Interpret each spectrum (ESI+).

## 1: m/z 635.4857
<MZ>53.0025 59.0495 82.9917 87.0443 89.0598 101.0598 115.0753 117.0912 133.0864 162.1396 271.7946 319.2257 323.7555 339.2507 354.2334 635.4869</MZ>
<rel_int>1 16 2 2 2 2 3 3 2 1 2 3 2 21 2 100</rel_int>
<annotation>"C3HO+" "C3H7O+" "" "C4H7O2+" "" "C5H9O2+" "C6H11O2+" "C6H13O2+" "" "" "" "C18H32NaO3+" "" "C18H36NaO4+" "" "C36H68NaO7+ precursor"</annotation>
Best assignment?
Ion formula probably C36H68NaO7+. Confidence 0.53. It comes off at 8.4 min.

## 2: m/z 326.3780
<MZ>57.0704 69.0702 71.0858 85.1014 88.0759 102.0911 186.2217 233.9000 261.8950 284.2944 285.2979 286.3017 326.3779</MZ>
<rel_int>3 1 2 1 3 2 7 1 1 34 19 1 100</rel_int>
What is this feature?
Ion formula probably C22H48N+. A better scan would help confirm this. It comes off at 8.4 min.

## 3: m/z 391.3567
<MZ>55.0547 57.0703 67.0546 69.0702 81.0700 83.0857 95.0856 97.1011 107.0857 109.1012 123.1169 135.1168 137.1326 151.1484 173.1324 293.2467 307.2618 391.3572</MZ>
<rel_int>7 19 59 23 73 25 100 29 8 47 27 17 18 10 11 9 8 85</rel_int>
<annotation>"C4H7+" "C4H9+" "C5H7+" "C5H9+" "C6H9+" "C6H11+" "C7H11+" "C7H13+" "C8H11+" "C8H13+" "C9H15+" "C10H15+" "C10H17+" "C11H19+" "C13H17+" "C19H33O2+ (C7H14 lost)" "" "C26H47O2+ precursor"</annotation>
What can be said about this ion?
Likely formula C26H46O2 ([M+H]+, ion C26H47O2+). Likely class: Fatty Acyls. Confidence 0.89. It comes off at 8.6 min.

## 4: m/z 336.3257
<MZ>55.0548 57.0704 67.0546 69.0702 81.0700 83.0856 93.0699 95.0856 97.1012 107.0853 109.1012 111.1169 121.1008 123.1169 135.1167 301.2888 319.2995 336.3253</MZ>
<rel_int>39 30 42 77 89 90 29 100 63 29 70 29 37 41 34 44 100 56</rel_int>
<annotation>"C4H7+" "C4H9+" "C5H7+" "C5H9+" "C6H9+" "C6H11+" "C7H9+" "C7H11+" "C7H13+" "C8H11+" "C8H13+" "C8H15+" "C9H13+" "C9H15+" "C10H15+" "C22H37+ (H2O + NH3 lost)" "C22H39O+ (NH3 lost)" "C22H42NO+ precursor"</annotation>
Best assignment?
Tentatively the lipid FA 22:2 amide (C22H41NO, [M+H]+). Confidence 0.92. It comes off at 8.6 min.

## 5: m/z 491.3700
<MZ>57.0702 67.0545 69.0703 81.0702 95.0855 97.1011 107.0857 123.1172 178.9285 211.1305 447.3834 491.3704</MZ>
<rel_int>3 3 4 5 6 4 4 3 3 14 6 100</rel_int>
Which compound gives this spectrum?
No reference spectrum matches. No formula scored well. Small ions: 123.1172 C9H15+, 107.0857 C8H11+, 97.1011 C7H13+, 95.0855 C7H11+, 81.0702 C6H9+, 69.0703 C5H9+, 67.0545 C5H7+, 57.0702 C4H9+. It comes off at 8.5 min.

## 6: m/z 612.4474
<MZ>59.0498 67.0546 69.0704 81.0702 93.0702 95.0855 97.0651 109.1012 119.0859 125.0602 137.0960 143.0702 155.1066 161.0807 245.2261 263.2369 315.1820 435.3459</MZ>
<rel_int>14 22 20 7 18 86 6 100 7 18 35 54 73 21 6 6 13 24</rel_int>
<annotation>"C3H7O+" "C5H7+" "C5H9+" "C6H9+" "C7H9+" "C7H11+" "C6H9O+" "C8H13+" "C9H11+" "C7H9O2+" "C9H13O+" "C7H11O3+" "C9H15O2+" "C7H13O4+" "C18H29+" "C18H31O+" "C19H25NO3+•" "C27H47O4+"</annotation>
Best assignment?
Ion formula probably C34H62NO8+. Confidence 0.78. It comes off at 8.6 min.

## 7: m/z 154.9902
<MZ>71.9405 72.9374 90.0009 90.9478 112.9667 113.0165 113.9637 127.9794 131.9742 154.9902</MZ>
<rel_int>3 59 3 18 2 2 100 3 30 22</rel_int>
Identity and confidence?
Reads as inorganic or metal-containing ion. Confidence 0.80. It comes off at 8.5 min.

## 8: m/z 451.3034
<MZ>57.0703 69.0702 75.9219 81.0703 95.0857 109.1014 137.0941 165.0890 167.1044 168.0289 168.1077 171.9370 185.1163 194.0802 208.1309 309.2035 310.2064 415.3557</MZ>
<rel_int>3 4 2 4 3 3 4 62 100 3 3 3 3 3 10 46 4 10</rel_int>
<annotation>"" "" "" "" "" "" "C7H14NaO+" "C8H14NaO2+" "C8H16NaO2+" "" "" "" "" "" "" "C16H30NaO4+" "" ""</annotation>
What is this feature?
Ion formula probably C24H44NaO6+. Confidence 0.71. It comes off at 8.6 min.

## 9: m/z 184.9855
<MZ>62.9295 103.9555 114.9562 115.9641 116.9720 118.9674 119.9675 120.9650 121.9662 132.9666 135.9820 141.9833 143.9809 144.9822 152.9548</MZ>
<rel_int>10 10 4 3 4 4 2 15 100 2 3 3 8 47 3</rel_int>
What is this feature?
Reads as inorganic or metal-containing ion. Confidence 0.80. It comes off at 8.6 min.

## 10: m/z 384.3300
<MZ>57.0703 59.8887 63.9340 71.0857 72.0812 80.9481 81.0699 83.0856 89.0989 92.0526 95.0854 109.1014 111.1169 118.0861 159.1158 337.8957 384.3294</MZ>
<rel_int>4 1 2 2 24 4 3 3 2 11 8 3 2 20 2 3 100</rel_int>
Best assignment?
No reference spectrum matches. No formula scored well. Small ions: 118.0861 C5H12NO2+, 111.1169 C8H15+, 109.1014 C8H13+, 95.0854 C7H11+, 83.0856 C6H11+, 81.0699 C6H9+, 72.0812 C4H10N+, 71.0857 C5H11+, 57.0703 C4H9+. It comes off at 8.6 min.

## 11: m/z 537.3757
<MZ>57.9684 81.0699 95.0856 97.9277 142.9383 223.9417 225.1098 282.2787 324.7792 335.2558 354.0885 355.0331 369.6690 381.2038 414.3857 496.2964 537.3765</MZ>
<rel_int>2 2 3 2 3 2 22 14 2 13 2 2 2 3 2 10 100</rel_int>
<annotation>"" "C6H9+" "C7H11+" "" "" "" "C10H18NaO4+" "" "" "C19H36NaO3+" "" "" "" "" "" "" "C29H54NaO7+ precursor"</annotation>
Which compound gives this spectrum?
Ion formula probably C29H54NaO7+. It comes off at 8.5 min.

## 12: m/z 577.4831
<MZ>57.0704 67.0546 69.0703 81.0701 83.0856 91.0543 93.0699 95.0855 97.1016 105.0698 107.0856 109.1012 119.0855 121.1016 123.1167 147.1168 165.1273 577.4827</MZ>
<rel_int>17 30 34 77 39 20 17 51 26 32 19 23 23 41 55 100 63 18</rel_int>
<annotation>"C4H9+" "C5H7+" "C5H9+" "C6H9+" "C6H11+" "C7H7+" "C7H9+" "C7H11+" "C7H13+" "C8H9+" "C8H11+" "C8H13+" "C9H11+" "C9H13+" "C9H15+" "C11H15+" "C11H17O+" "C36H65O5+ precursor"</annotation>
What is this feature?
Ion formula probably C36H65O5+. The call may need more than this one scan. Confidence 0.58. It comes off at 8.4 min.

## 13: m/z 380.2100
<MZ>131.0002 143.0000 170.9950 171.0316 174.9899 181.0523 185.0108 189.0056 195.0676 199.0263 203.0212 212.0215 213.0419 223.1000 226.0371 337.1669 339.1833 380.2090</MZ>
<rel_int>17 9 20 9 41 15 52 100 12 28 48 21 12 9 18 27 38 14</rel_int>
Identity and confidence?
Reads as metal adduct ion. Confidence 0.87. It comes off at 8.4 min.

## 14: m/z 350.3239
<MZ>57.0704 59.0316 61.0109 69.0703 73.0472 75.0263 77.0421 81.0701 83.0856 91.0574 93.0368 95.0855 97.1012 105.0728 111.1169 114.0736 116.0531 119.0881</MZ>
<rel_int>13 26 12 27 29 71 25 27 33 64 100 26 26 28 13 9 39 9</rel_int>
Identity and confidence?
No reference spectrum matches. No formula scored well. Small ions: 111.1169 C8H15+, 97.1012 C7H13+, 95.0855 C7H11+, 83.0856 C6H11+, 81.0701 C6H9+, 69.0703 C5H9+, 57.0704 C4H9+. It comes off at 8.4 min.

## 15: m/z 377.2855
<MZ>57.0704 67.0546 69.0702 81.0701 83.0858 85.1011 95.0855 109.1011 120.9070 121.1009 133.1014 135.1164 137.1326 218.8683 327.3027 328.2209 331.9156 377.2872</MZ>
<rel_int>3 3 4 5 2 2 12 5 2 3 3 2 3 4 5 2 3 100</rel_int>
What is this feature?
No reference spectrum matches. No formula scored well. Small ions: 137.1326 C10H17+, 135.1164 C10H15+, 133.1014 C10H13+, 121.1009 C9H13+, 109.1011 C8H13+, 95.0855 C7H11+, 85.1011 C6H13+, 83.0858 C6H11+, 81.0701 C6H9+, 69.0702 C5H9+, 67.0546 C5H7+, 57.0704 C4H9+. It comes off at 8.5 min.

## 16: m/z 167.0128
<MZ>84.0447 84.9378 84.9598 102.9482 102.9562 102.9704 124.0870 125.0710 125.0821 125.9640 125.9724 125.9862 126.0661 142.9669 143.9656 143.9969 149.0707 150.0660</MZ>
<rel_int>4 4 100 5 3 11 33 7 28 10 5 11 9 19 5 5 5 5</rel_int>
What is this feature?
Reads as inorganic or metal-containing ion. A better scan would help confirm this. Confidence 0.78. It comes off at 8.4 min.

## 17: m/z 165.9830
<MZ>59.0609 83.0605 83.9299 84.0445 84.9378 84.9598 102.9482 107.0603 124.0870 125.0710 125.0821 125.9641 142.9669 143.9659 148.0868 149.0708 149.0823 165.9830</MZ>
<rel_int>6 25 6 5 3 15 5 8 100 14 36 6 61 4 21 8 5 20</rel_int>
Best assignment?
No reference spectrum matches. No formula scored well. It comes off at 8.5 min.

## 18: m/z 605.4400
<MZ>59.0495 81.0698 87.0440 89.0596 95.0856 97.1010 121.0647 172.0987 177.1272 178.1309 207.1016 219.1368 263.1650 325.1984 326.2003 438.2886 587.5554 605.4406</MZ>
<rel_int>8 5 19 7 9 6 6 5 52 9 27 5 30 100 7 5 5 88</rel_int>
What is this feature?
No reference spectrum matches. No formula scored well. Small ions: 121.0647 C8H9O+, 97.1010 C7H13+, 95.0856 C7H11+, 89.0596 C4H9O2+, 87.0440 C4H7O2+, 81.0698 C6H9+, 59.0495 C3H7O+. It comes off at 8.4 min.

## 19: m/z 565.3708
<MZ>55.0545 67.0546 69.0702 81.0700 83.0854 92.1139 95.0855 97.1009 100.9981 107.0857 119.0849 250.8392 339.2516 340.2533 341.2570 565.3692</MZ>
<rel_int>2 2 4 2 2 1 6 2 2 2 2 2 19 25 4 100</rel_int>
<annotation>"C4H7+" "C5H7+" "C5H9+" "C6H9+" "C6H11+" "" "C7H11+" "C7H13+" "" "C8H11+" "C9H11+" "" "C18H36NaO4+" "" "" "C30H54NaO8+ precursor"</annotation>
Identity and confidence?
Likely formula C30H54O8 ([M+Na]+, ion C30H54NaO8+). Another ion of the same compound would help confirm this. Confidence 0.91. It comes off at 8.4 min.

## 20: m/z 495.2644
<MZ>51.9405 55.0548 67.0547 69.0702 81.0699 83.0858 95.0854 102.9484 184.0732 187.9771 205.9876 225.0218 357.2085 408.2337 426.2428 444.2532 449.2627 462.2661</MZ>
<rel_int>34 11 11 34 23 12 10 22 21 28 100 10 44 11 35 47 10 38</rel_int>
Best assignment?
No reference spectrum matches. No formula scored well. Small ions: 95.0854 C7H11+, 83.0858 C6H11+, 81.0699 C6H9+, 69.0702 C5H9+, 67.0547 C5H7+, 55.0548 C4H7+. It comes off at 8.5 min.

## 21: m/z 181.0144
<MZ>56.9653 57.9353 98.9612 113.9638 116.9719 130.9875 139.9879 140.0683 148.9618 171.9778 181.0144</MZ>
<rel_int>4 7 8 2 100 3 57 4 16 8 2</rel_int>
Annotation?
Reads as inorganic or metal-containing ion. Confidence 0.80. It comes off at 8.5 min.

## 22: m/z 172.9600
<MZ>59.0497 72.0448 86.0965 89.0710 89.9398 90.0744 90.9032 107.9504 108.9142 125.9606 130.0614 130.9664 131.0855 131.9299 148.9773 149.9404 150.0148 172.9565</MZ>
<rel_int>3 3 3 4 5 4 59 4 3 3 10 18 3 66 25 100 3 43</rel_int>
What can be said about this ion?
Reads as inorganic or metal-containing ion. Confidence 0.80. It comes off at 8.5 min.

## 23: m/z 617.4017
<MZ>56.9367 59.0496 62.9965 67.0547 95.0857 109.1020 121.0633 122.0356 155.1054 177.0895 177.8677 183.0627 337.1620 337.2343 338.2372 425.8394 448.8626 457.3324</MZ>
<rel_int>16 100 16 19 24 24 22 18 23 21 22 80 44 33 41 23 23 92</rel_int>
<annotation>"" "C3H7O+" "" "C5H7+" "C7H11+" "C8H13+" "C6H10NaO+" "C7H6O2+•" "" "C9H14NaO2+" "" "C7H12NaO4+" "C16H26NaO6+" "C18H34NaO4+" "" "" "" "C29H45O4+"</annotation>
Which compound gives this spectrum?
Ion formula probably C34H58NaO8+. Another ion of the same compound would help confirm this. Confidence 0.76. It comes off at 8.6 min.

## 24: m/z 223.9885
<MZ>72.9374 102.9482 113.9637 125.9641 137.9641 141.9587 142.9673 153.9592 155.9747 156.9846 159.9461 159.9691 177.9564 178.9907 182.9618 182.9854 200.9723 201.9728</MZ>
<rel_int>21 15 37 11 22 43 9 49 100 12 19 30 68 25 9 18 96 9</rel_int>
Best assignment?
Reads as inorganic or metal-containing ion. Confidence 0.80. It comes off at 8.5 min.

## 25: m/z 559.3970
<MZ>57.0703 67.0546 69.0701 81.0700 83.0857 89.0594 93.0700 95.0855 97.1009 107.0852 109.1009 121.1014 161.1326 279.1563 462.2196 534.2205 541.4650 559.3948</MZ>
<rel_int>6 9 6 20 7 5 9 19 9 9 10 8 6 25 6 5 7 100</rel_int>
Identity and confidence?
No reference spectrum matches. Ranked ion formulas (unconfirmed): C32H56NaO6+, score 0.12. Small ions: 161.1326 C12H17+, 121.1014 C9H13+, 109.1009 C8H13+, 107.0852 C8H11+, 97.1009 C7H13+, 95.0855 C7H11+, 93.0700 C7H9+, 89.0594 C4H9O2+, 83.0857 C6H11+, 81.0700 C6H9+, 69.0701 C5H9+, 67.0546 C5H7+, 57.0703 C4H9+. It comes off at 8.5 min.

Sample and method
Organism or sample type: Mus musculus
MS platform: Q Exactive
Material: serum
Treatment: sleep deprivation
Strain: C57BL/6N
Method: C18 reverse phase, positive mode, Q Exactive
Extract: methanol-water (4:1)
Data set: ONR Primary - plasma
Tags: sleep, GNPS, plasma, metabolomics
MassIVE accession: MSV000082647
